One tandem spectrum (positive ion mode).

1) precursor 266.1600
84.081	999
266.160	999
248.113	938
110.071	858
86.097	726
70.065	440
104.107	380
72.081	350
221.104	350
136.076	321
Precursor loses C6H10O5 to 104.107, C6H12O6 to 86.097. Ion formula probably C11H24NO6+. Estimated probability 0.52. Retention 0.3 min.
Chance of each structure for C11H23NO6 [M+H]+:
0.05 CN(C)C(C)(C)OC1OC(CO)C(O)C(O)C1O
0.03 5-aminopentyl beta-mannopyranoside, NCCCCCOC1OC(CO)C(O)C(O)C1O
0.03 CC(CCCN)OC1OC(CO)C(O)C(O)C1O
0.89 not listed

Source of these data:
Species: Mus musculus
Instrument: Q Exactive
Sample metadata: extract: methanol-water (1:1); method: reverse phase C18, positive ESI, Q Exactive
Study: ABX 3D Mouse Plates 1-16
Keywords: 3DMouse
